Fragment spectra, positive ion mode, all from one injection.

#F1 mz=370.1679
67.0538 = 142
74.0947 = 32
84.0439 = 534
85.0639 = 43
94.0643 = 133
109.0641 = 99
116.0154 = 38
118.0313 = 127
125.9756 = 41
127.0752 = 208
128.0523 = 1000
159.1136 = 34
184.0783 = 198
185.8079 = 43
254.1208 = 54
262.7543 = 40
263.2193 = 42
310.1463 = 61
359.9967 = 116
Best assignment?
Ion C18H28NO5S+, likely [M+H]+ of C18H27NO5S; structure open. RT 325 s.
Peak assignments: 67.0538: C5H7+; 84.0439: C4H6NO+; 85.0639: C5H9O+; 94.0643: C6H8N+; 109.0641: C7H9O+; 118.0313: C4H8NOS+; 127.0752: C7H11O2+; 128.0523: C6H10NS+; 184.0783: C9H14NOS+; 310.1463: C16H24NO3S+ (C2H4O2 lost)

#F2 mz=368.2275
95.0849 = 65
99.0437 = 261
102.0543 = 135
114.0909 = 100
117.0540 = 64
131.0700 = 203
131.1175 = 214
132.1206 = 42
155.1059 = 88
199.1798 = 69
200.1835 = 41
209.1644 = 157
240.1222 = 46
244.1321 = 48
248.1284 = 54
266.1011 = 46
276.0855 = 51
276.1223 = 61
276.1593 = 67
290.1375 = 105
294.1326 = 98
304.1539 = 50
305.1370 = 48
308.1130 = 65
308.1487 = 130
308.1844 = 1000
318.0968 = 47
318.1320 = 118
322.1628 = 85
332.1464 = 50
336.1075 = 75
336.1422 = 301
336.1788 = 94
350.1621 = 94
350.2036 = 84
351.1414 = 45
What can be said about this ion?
Tentative composition C16H34NO8+. This spectrum alone may not be enough to confirm it. RT 301 s.

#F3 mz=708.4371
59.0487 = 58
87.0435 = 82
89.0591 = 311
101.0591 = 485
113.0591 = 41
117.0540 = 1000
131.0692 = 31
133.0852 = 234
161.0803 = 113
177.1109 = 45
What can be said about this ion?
Ion C31H66NO16+, likely [M+NH4]+ of C31H62O16; structure open. RT 327 s.
Possible structures for C31H62O16 [M+NH4]+ (probability): CCOCCOCCOCCOCCOCCOCCOCCOCCOCCOCCOCCOCCOCCOCC(=O)OC (in silico) 0.07; CCOC(=O)CCOCCOCCOCCOCCOCCOCCOCCOCCOCCOCCOCCOCCOCCO (in silico) 0.06; OCCOCCOCCOCCOCCOCCOCCOCCOCCOCCOCCOCCOCCOCCOCC1CO1 0.03; not listed 0.84
Peak assignments: 59.0487: C3H7O+; 87.0435: C4H7O2+; 89.0591: C4H9O2+; 101.0591: C5H9O2+; 113.0591: C6H9O2+; 117.0540: C5H9O3+; 133.0852: C6H13O3+; 161.0803: C7H13O4+; 177.1109: C8H17O4+

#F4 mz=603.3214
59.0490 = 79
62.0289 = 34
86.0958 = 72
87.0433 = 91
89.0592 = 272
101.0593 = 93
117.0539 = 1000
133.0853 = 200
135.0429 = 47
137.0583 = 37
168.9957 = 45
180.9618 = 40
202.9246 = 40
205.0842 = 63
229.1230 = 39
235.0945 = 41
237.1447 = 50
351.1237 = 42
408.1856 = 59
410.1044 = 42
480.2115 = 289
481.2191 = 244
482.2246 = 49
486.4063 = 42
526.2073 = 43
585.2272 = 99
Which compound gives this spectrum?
Ion C26H51O15+, likely [M+H]+ of C26H50O15; structure open. Class: Carboxylic acids and derivatives. RT 322 s.
Possible structures for C26H50O15 [M+H]+ (probability): O=C(O)CCOCCOCCOCCOCCOCCOCCOCCOCCOCCOCCOCCC(=O)O 0.43; COC(=O)COCCOCCOCCOCCOCCOCCOCCOCCOCCOCCOCCC(=O)O 0.04; COC(=O)CCOCCOCCOCCOCCOCCOCCOCCOCCOCCOCCOCC(=O)O 0.04; not listed 0.49
Peak assignments: 59.0490: C3H7O+; 87.0433: C4H7O2+; 89.0592: C4H9O2+; 101.0593: C5H9O2+; 117.0539: C5H9O3+; 133.0853: C6H13O3+; 135.0429: C8H7O2+; 205.0842: C12H13O3+

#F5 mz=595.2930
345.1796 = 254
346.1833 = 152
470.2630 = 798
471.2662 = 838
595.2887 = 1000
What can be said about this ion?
Composition C25H48NaO14+; not identified further. This ion alone may not settle the call. RT 330 s.

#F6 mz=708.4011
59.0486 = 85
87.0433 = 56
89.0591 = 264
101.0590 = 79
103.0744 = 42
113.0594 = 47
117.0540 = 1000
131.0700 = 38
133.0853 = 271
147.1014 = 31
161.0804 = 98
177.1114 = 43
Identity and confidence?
Tentatively COC(=O)COCCOCCOCCOCCOCCOCCOCCOCCOCCOCCOCCOCCOCC(=O)OC or a related isomer (C30H58O17, [M+NH4]+). Class: Carboxylic acids and derivatives. RT 336 s.
Possible structures for C30H58O17 [M+NH4]+ (probability): COC(=O)COCCOCCOCCOCCOCCOCCOCCOCCOCCOCCOCCOCCOCC(=O)OC 0.41; O=C(O)CCOCCOCCOCCOCCOCCOCCOCCOCCOCCOCCOCCOCCOCCC(=O)O 0.30; not listed 0.29
Peak assignments: 59.0486: C3H7O+; 87.0433: C4H7O2+; 89.0591: C4H9O2+; 101.0590: C5H9O2+; 103.0744: C5H11O2+; 113.0594: C6H9O2+; 117.0540: C5H9O3+; 133.0853: C6H13O3+; 161.0804: C7H13O4+; 177.1114: C8H17O4+

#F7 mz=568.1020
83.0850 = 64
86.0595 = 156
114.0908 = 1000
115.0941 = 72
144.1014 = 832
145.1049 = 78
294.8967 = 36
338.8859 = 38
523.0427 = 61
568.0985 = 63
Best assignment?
Small ions: 144.1014 C7H14NO2+, 114.0908 C6H12NO+, 86.0595 C4H8NO+, 83.0850 C6H11+. No formula scored well. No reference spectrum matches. RT 335 s.

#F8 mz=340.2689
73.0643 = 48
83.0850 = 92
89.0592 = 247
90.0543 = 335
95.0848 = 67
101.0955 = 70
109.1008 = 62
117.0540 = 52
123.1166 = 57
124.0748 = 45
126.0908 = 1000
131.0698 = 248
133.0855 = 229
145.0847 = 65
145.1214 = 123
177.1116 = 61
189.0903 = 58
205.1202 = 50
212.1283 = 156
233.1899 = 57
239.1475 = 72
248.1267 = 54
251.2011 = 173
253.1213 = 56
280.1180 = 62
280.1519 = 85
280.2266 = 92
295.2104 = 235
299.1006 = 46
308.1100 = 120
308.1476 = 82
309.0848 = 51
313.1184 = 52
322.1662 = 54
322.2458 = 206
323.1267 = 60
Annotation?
Composition C16H38NO6+; not identified further. Class: Organooxygen compounds. A better scan would help confirm this. RT 320 s.
Peak assignments: 73.0643: C4H9O+; 83.0850: C6H11+; 89.0592: C4H9O2+; 95.0848: C7H11+; 101.0955: C6H13O+; 109.1008: C8H13+; 117.0540: C5H9O3+; 123.1166: C9H15+; 131.0698: C6H11O3+; 133.0855: C6H13O3+; 145.0847: C7H13O3+; 145.1214: C8H17O2+; 177.1116: C8H17O4+; 239.1475: C10H23O6+; 295.2104: C14H31O6+ (C2H7N lost)

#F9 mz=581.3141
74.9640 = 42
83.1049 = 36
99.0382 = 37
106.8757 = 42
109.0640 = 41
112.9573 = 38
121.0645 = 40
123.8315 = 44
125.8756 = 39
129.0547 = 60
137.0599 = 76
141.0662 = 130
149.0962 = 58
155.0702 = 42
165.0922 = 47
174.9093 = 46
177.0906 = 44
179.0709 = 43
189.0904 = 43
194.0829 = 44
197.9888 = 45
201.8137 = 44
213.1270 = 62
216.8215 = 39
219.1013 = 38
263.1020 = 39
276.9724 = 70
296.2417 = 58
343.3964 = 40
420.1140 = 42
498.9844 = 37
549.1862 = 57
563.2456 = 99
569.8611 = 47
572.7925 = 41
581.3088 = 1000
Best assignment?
Composition C25H50NaO13+; not identified further. This ion alone may not settle the call. RT 308 s.

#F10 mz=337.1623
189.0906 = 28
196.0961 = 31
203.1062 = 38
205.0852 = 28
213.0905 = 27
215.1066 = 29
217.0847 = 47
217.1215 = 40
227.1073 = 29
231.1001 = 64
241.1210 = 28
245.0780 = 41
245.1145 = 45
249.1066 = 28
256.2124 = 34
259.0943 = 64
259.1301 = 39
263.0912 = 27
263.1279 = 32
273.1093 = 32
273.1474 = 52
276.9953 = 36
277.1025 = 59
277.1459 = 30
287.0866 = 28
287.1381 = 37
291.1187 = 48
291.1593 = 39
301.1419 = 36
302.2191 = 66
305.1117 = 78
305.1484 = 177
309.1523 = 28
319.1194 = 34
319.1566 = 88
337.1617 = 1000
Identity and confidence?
Composition C16H26NaO6+; not identified further. A better scan would help confirm this. RT 302 s.

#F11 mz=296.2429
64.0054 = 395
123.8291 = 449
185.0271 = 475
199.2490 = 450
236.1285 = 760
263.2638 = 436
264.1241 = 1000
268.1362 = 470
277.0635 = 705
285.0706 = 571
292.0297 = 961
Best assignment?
Composition C14H34NO5+; not identified further. A better scan would help confirm this. RT 306 s.

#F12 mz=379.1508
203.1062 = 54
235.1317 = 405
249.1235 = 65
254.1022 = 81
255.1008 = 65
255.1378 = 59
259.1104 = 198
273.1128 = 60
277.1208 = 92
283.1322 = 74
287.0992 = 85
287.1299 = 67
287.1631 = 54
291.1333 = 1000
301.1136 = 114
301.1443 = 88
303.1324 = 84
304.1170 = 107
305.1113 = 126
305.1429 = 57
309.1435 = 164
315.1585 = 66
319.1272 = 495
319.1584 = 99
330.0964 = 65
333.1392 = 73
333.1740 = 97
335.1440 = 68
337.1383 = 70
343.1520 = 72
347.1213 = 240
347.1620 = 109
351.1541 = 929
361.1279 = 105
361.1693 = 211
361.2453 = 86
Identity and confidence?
Tentative composition C18H23N2O7+. RT 312 s.
Peak assignments: 203.1062: C13H15O2+; 235.1317: C14H19O3+; 254.1022: C12H16NO5+; 255.1008: C16H15O3+; 255.1378: C17H19O2+; 291.1333: C15H19N2O4+ (C3H4O3 lost); 301.1136: C13H19NO7+•; 303.1324: C16H19N2O4+ (C2H4O3 lost); 304.1170: C16H18NO5+ (C2H5NO2 lost); 305.1113: C15H17N2O5+ (C3H6O2 lost); 309.1435: C15H21N2O5+ (C3H2O2 lost); 319.1272: C16H19N2O5+ (C2H4O2 lost); 330.0964: C17H16NO6+ (CH7NO lost); 337.1383: C16H21N2O6+ (C2H2O lost); 347.1213: C17H19N2O6+ (CH4O lost); 351.1541: C17H23N2O6+ (CO lost)

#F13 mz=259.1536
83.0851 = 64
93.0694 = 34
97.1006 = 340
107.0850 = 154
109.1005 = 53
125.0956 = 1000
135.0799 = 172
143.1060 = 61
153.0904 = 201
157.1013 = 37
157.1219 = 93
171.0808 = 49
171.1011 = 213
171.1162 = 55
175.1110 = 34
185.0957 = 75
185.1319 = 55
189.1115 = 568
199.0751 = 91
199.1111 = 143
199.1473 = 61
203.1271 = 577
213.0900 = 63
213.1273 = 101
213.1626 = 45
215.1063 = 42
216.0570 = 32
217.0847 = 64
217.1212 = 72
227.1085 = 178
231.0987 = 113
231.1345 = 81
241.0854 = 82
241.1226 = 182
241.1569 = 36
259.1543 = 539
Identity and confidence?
Ion C13H23O5+, likely [M+H]+ of C13H22O5; structure open. RT 339 s.
Peak assignments: 83.0851: C6H11+; 97.1006: C7H13+; 107.0850: C8H11+; 109.1005: C8H13+; 125.0956: C8H13O+; 135.0799: C9H11O+; 143.1060: C8H15O2+; 153.0904: C9H13O2+; 157.1219: C9H17O2+; 171.1011: C9H15O3+ (C4H8O2 lost); 189.1115: C9H17O4+ (C4H6O lost); 203.1271: C10H19O4+ (C3H4O lost); 259.1543: C13H23O5+ precursor

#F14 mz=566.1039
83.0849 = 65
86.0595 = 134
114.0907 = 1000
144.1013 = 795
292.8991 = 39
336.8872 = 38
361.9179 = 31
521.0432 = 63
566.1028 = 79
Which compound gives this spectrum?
Small ions: 144.1013 C7H14NO2+, 114.0907 C6H12NO+, 86.0595 C4H8NO+, 83.0849 C6H11+. No formula scored well. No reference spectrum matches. RT 334 s.

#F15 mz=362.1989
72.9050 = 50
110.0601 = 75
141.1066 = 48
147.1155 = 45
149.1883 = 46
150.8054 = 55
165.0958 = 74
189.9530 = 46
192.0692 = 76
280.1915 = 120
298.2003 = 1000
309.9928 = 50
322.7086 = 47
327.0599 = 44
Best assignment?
Tentative composition C17H32NO5S+. A better scan would help confirm this. RT 327 s.
Peak assignments: 110.0601: C6H8NO+; 147.1155: C11H15+; 298.2003: C16H28NO4+ (CH4OS lost)

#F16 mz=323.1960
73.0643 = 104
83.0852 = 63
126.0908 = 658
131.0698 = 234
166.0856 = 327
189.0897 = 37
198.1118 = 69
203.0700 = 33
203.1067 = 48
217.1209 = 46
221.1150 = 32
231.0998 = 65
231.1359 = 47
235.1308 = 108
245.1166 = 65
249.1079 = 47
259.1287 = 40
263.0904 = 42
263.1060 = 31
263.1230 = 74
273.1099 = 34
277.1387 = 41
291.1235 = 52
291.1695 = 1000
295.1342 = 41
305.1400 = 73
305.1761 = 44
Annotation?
Tentative composition C17H27N2O4+. RT 334 s.
Peak assignments: 73.0643: C4H9O+; 83.0852: C6H11+; 126.0908: C7H12NO+; 131.0698: C6H11O3+; 166.0856: C9H12NO2+; 198.1118: C10H16NO3+; 203.1067: C13H15O2+; 217.1209: C14H17O2+; 231.0998: C14H15O3+ (C3H12N2O lost); 245.1166: C15H17O3+ (C2H10N2O lost); 291.1695: C16H23N2O3+ (CH4O lost)

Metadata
Source given for the study: environmental samples
Instrument: LTQ Orbitrap Elite
Preparation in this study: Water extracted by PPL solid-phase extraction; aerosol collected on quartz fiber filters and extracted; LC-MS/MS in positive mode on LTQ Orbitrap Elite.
Sample: latitude and longitude as deposited: 32.58 N, 117.13 W; setting: surf zone; material: seawater or river water; method: LC-MS/MS positive mode, LTQ Orbitrap Elite; site: Imperial Beach; extract: PPL solid-phase extraction
Title: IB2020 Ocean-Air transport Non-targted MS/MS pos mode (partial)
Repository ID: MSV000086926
